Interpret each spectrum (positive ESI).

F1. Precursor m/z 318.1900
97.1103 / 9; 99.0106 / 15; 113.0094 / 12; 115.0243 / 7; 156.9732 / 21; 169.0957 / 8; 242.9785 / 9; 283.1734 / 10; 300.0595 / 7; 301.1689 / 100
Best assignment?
Tentative composition C15H28NO6+. A better scan would help confirm this. Much of the strong signal is not assigned to this ion. tR 9.2 min.

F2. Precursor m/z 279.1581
109.1009 / 13 C8H13+; 121.1008 / 12 C9H13+; 123.0804 / 13 C8H11O+; 123.1167 / 11 C9H15+; 137.0956 / 17 C9H13O+; 149.0228 / 63 C8H5O3+; 191.1050 / 11; 261.1468 / 13 C16H21O3+ (loss of H2O); 261.2206 / 14; 279.1567 / 100 C16H23O4+ precursor
What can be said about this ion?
C16H23O4+; most likely C16H22O4 as [M+H]+. No structure assigned. Confidence 1.00. tR 9.2 min.
Possible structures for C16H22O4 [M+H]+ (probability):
- Dibutyl phthalate, CCCCOC(=O)c1ccccc1C(=O)OCCCC, p=0.16
- Octyl hydrogen phthalate, CCCCCCCCOC(=O)c1ccccc1C(=O)O, p=0.07
- not listed, p=0.77

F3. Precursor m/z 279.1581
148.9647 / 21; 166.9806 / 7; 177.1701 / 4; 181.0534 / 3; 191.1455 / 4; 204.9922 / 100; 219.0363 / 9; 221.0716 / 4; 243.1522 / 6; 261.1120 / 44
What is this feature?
Composition C16H23O4+; not identified further. A better scan would help confirm this. Much of the strong signal is not assigned to this ion. tR 9.2 min.

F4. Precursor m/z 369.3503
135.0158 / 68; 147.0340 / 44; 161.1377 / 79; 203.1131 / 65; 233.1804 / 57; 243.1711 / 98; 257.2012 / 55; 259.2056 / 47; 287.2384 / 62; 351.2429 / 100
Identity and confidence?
Composition C27H45+; not identified further. A better scan would help confirm this. Much of the strong signal is not assigned to this ion. tR 9.3 min.

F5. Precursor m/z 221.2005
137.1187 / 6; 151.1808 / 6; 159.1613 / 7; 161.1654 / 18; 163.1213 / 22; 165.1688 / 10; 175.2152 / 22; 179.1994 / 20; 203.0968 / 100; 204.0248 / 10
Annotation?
No annotation. tR 9.3 min.

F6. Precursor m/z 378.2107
97.0640 / 78 C6H9O+; 99.0437 / 100 C5H7O2+; 101.0595 / 55 C5H9O2+; 107.0830 / 43; 113.0598 / 47 C6H9O2+; 115.0747 / 58 C6H11O2+; 123.0798 / 58 C8H11O+; 134.1723 / 42; 219.9610 / 44; 360.2329 / 37
Identity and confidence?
Tentative composition C17H32NO8+. This spectrum alone may not be enough to confirm it. Confidence 0.77. tR 9.3 min.

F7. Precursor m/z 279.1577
109.1007 / 13 C8H13+; 121.1005 / 14 C9H13+; 123.0802 / 12 C8H11O+; 137.0962 / 17 C9H13O+; 149.0229 / 65 C8H5O3+; 191.1041 / 12; 233.1532 / 11 C15H21O2+ (loss of CH2O2); 261.1476 / 15 C16H21O3+ (loss of H2O); 261.2204 / 16; 279.1564 / 100 C16H23O4+ precursor
What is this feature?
C16H23O4+; most likely C16H22O4 as [M+H]+. No structure assigned. Class: Benzene and substituted derivatives. Confidence 0.90. tR 9.4 min.
Possible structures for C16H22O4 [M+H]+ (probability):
- Dibutyl phthalate, CCCCOC(=O)c1ccccc1C(=O)OCCCC, p=0.30
- Diisobutyl phthalate, CC(C)COC(=O)c1ccccc1C(=O)OCC(C)C, p=0.07
- MEHP, CCCCC(CC)COC(=O)c1ccccc1C(=O)O, p=0.06
- Octyl hydrogen phthalate, CCCCCCCCOC(=O)c1ccccc1C(=O)O, p=0.05
- not listed, p=0.52

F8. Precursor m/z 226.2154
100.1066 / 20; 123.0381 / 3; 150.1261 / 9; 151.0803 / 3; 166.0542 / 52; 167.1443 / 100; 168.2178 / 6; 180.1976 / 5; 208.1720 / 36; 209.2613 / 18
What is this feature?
Tentative composition C14H28NO+. Much of the strong signal is not assigned to this ion. tR 9.6 min.

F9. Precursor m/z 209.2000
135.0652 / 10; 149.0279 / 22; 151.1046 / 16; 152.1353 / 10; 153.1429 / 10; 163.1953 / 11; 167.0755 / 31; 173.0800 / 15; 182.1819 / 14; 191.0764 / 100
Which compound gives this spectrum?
Tentative composition C13H25N2+. A better scan would help confirm this. Much of the strong signal is not assigned to this ion. tR 9.6 min.

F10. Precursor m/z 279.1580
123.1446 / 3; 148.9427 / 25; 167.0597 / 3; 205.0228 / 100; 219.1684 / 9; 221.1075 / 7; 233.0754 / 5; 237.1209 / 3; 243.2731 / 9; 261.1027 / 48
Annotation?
Composition C16H23O4+; not identified further. A better scan would help confirm this. Much of the strong signal is not assigned to this ion. tR 9.7 min.

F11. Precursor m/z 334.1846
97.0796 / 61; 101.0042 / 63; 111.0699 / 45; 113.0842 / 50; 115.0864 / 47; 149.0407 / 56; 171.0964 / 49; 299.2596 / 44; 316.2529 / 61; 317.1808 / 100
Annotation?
Tentative composition C15H28NO7+. A better scan would help confirm this. Much of the strong signal is not assigned to this ion. tR 9.7 min.

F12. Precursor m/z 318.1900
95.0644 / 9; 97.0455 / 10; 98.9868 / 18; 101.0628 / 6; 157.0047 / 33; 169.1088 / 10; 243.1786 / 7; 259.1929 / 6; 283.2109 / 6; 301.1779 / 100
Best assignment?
Composition C15H28NO6+; not identified further. A better scan would help confirm this. Much of the strong signal is not assigned to this ion. tR 9.7 min.

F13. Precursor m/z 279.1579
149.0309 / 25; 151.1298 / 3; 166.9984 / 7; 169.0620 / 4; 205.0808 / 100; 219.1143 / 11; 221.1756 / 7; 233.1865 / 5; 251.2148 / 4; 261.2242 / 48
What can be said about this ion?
Composition C16H23O4+; not identified further. A better scan would help confirm this. Much of the strong signal is not assigned to this ion. tR 9.9 min.

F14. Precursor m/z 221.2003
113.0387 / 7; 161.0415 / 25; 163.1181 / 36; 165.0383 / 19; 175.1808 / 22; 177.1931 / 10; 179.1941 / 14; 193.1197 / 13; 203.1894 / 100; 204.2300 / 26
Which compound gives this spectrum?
Mass differences fit H2O to 203.1894. tR 10.0 min.

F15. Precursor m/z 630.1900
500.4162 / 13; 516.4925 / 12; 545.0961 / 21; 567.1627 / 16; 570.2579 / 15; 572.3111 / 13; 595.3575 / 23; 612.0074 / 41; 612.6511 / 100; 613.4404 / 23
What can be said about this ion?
Tentative composition C29H37BrN5O6+. A better scan would help confirm this. Much of the strong signal is not assigned to this ion. tR 10.0 min.

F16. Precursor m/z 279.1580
95.0851 / 12 C7H11+; 109.1003 / 13 C8H13+; 123.0802 / 10 C8H11O+; 137.0959 / 20 C9H13O+; 149.0229 / 68 C8H5O3+; 191.1036 / 11; 261.1476 / 17 C16H21O3+ (loss of H2O); 261.1836 / 10; 261.2209 / 13; 279.1566 / 100 C16H23O4+ precursor
What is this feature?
C16H23O4+; most likely C16H22O4 as [M+H]+. No structure assigned. Class: Benzene and substituted derivatives. Confidence 0.90. tR 10.0 min.
Possible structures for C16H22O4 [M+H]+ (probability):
- Dibutyl phthalate, CCCCOC(=O)c1ccccc1C(=O)OCCCC, p=0.30
- Diisobutyl phthalate, CC(C)COC(=O)c1ccccc1C(=O)OCC(C)C, p=0.07
- MEHP, CCCCC(CC)COC(=O)c1ccccc1C(=O)O, p=0.06
- Octyl hydrogen phthalate, CCCCCCCCOC(=O)c1ccccc1C(=O)O, p=0.05
- not listed, p=0.52

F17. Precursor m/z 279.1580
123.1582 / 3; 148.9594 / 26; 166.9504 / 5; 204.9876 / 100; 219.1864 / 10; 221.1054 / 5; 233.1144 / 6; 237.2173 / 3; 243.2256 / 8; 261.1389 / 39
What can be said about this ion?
Composition C16H23O4+; not identified further. A better scan would help confirm this. Much of the strong signal is not assigned to this ion. tR 10.1 min.

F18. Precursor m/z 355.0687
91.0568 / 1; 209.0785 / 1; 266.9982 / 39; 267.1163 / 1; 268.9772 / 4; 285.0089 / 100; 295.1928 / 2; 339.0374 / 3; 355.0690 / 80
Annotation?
Likely siloxane background ion. Confidence 0.95. tR 10.1 min.

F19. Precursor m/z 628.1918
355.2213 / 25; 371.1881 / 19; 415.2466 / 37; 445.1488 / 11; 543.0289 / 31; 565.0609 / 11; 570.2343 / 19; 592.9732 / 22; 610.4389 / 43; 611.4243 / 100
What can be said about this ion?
Likely siloxane background ion. A better scan would help confirm this. Confidence 0.87. tR 10.2 min.

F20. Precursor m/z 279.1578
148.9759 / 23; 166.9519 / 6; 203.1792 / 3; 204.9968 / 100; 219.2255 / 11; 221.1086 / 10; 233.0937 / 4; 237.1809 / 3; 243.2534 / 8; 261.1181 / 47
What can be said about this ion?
Tentative composition C16H23O4+. A better scan would help confirm this. Much of the strong signal is not assigned to this ion. tR 10.3 min.

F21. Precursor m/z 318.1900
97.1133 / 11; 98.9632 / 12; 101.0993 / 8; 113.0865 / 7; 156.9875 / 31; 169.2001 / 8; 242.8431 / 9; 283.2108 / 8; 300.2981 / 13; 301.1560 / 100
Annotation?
Composition C15H28NO6+; not identified further. A better scan would help confirm this. Much of the strong signal is not assigned to this ion. tR 10.4 min.

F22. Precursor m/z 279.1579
109.1012 / 14 C8H13+; 123.0804 / 15 C8H11O+; 137.0958 / 21 C9H13O+; 149.0229 / 67 C8H5O3+; 191.1043 / 16; 221.1151 / 13; 243.1364 / 12 C16H19O2+ (loss of 2 H2O); 261.1838 / 13; 261.2208 / 12; 279.1563 / 100 C16H23O4+ precursor
Best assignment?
C16H23O4+; most likely C16H22O4 as [M+H]+. No structure assigned. Class: Benzene and substituted derivatives. Confidence 1.00. tR 10.4 min.
Possible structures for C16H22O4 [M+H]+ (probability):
- Dibutyl phthalate, CCCCOC(=O)c1ccccc1C(=O)OCCCC, p=0.29
- Diisobutyl phthalate, CC(C)COC(=O)c1ccccc1C(=O)OCC(C)C, p=0.04
- Octyl hydrogen phthalate, CCCCCCCCOC(=O)c1ccccc1C(=O)O, p=0.04
- not listed, p=0.63

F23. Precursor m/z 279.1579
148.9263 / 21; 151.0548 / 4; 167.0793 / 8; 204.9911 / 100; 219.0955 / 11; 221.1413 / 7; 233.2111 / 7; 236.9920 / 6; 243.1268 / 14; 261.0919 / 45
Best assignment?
Composition C16H23O4+; not identified further. A better scan would help confirm this. Much of the strong signal is not assigned to this ion. tR 10.5 min.

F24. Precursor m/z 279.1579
95.0849 / 10 C7H11+; 121.1006 / 11 C9H13+; 123.0805 / 12 C8H11O+; 137.0956 / 22 C9H13O+; 149.0231 / 69 C8H5O3+; 191.1044 / 13; 233.1520 / 10 C15H21O2+ (loss of CH2O2); 261.1460 / 14; 261.2182 / 12; 279.1566 / 100 C16H23O4+ precursor
Identity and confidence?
C16H23O4+; most likely C16H22O4 as [M+H]+. No structure assigned. Confidence 0.91. tR 10.7 min.
Possible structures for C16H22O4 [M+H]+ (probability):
- Dibutyl phthalate, CCCCOC(=O)c1ccccc1C(=O)OCCCC, p=0.16
- bis(prop-1-ynyl) decanedioate, CC#COC(=O)CCCCCCCCC(=O)OC#CC, p=0.03
- not listed, p=0.81

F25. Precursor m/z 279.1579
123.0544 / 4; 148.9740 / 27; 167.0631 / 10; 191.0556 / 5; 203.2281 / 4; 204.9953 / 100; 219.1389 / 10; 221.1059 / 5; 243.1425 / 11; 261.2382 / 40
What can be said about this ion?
Composition C16H23O4+; not identified further. A better scan would help confirm this. Much of the strong signal is not assigned to this ion. tR 10.7 min.

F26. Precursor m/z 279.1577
95.0850 / 12 C7H11+; 109.1004 / 10 C8H13+; 121.1010 / 13 C9H13+; 123.0798 / 12 C8H11O+; 137.0956 / 15 C9H13O+; 149.0229 / 70 C8H5O3+; 191.1032 / 11; 261.1106 / 10; 261.1466 / 14 C16H21O3+ (loss of H2O); 279.1557 / 100 C16H23O4+ precursor
Identity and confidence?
C16H23O4+; most likely C16H22O4 as [M+H]+. No structure assigned. Confidence 0.84. tR 10.9 min.
Possible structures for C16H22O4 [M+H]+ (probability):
- Dibutyl phthalate, CCCCOC(=O)c1ccccc1C(=O)OCCCC, p=0.16
- Octyl hydrogen phthalate, CCCCCCCCOC(=O)c1ccccc1C(=O)O, p=0.05
- not listed, p=0.79

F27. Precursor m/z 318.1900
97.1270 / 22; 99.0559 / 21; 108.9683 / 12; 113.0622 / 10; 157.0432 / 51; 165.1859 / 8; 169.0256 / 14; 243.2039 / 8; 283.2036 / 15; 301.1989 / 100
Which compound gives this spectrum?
Composition C15H28NO6+; not identified further. A better scan would help confirm this. Much of the strong signal is not assigned to this ion. tR 10.9 min.

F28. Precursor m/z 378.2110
97.0644 / 96 C6H9O+; 99.0439 / 68 C5H7O2+; 101.0588 / 60 C5H9O2+; 113.0598 / 78 C6H9O2+; 115.0748 / 100 C6H11O2+; 123.0797 / 66 C8H11O+; 141.0908 / 81 C8H13O2+; 360.1094 / 58; 360.2389 / 82; 376.2890 / 52
Which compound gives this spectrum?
Tentative composition C17H32NO8+. This spectrum alone may not be enough to confirm it. Confidence 0.68. tR 10.9 min.

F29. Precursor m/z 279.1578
137.0956 / 16 C9H13O+; 149.0231 / 67 C8H5O3+; 191.1038 / 10; 219.1864 / 11; 233.1535 / 9 C15H21O2+ (loss of CH2O2); 261.1102 / 10; 261.1467 / 12 C16H21O3+ (loss of H2O); 261.1840 / 13; 261.2207 / 12; 279.1559 / 100 C16H23O4+ precursor
Best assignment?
C16H23O4+; most likely C16H22O4 as [M+H]+. No structure assigned. Confidence 1.00. tR 11.1 min.
Possible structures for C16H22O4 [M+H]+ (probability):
- Dibutyl phthalate, CCCCOC(=O)c1ccccc1C(=O)OCCCC, p=0.16
- Octyl hydrogen phthalate, CCCCCCCCOC(=O)c1ccccc1C(=O)O, p=0.06
- Diisobutyl phthalate, CC(C)COC(=O)c1ccccc1C(=O)OCC(C)C, p=0.05
- MEHP, CCCCC(CC)COC(=O)c1ccccc1C(=O)O, p=0.03
- not listed, p=0.70

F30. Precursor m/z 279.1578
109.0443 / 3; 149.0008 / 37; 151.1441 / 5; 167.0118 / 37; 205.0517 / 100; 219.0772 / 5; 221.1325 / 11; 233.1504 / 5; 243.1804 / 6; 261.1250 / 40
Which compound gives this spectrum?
Composition C16H23O4+; not identified further. A better scan would help confirm this. Much of the strong signal is not assigned to this ion. tR 11.1 min.

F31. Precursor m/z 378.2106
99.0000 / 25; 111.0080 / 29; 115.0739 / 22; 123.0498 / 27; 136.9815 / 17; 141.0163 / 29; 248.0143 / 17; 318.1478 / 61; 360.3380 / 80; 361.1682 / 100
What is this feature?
Small ions: 111.0080 C5H3O3+. tR 11.1 min.

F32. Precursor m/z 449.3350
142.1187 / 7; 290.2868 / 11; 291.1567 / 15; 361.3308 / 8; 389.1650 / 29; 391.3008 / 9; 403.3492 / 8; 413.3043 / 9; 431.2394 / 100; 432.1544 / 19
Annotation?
Tentative composition C26H45N2O4+. A better scan would help confirm this. Much of the strong signal is not assigned to this ion. tR 11.3 min.

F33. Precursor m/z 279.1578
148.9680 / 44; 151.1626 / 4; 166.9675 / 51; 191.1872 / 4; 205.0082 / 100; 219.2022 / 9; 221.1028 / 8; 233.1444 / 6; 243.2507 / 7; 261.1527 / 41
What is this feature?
Composition C16H23O4+; not identified further. A better scan would help confirm this. Much of the strong signal is not assigned to this ion. tR 11.4 min.

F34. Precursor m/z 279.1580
109.1006 / 13 C8H13+; 123.0802 / 11 C8H11O+; 137.0957 / 12 C9H13O+; 149.0230 / 70 C8H5O3+; 191.1045 / 12; 221.1153 / 11; 261.1092 / 11; 261.1474 / 12 C16H21O3+ (loss of H2O); 261.1839 / 12; 279.1563 / 100 C16H23O4+ precursor
Which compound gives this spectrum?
C16H23O4+; most likely C16H22O4 as [M+H]+. No structure assigned. Confidence 1.00. tR 11.5 min.
Possible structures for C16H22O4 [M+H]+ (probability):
- Dibutyl phthalate, CCCCOC(=O)c1ccccc1C(=O)OCCCC, p=0.16
- Octyl hydrogen phthalate, CCCCCCCCOC(=O)c1ccccc1C(=O)O, p=0.03
- not listed, p=0.81

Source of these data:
Acquired on: LTQ Velos ETD
Method: LC-MS/MS lipidomics positive mode
Run type: blank
Title: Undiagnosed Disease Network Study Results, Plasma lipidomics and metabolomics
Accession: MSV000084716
